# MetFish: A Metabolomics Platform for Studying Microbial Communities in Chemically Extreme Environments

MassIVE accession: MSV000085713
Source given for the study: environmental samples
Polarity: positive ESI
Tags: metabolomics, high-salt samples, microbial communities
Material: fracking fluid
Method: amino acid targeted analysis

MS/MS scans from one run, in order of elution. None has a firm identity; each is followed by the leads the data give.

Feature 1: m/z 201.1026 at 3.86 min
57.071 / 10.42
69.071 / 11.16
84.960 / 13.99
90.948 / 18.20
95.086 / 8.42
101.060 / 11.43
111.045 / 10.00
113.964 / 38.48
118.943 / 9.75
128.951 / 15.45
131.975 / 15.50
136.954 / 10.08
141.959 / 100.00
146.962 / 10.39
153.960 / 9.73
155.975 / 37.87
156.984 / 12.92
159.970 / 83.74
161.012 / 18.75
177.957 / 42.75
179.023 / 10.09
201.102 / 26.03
Composition C12H13N2O+; not identified further. Much of the strong signal is not assigned to this ion.

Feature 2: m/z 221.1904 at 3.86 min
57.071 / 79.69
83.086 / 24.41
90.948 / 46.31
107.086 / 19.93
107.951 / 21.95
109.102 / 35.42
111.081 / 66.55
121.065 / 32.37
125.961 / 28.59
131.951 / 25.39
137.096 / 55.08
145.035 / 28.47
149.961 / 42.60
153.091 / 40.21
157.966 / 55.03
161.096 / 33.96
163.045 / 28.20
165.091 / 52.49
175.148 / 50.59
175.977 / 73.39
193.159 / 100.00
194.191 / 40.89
Composition C15H25O+; not identified further. Much of the strong signal is not assigned to this ion.

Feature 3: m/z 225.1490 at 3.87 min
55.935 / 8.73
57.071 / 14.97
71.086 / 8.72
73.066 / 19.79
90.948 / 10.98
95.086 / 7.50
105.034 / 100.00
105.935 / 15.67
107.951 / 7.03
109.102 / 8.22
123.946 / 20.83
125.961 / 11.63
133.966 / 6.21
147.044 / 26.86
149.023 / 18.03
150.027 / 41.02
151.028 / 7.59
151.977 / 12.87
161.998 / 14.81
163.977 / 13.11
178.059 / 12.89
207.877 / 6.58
Likely formula C13H20O3 ([M+H]+, ion C13H21O3+).
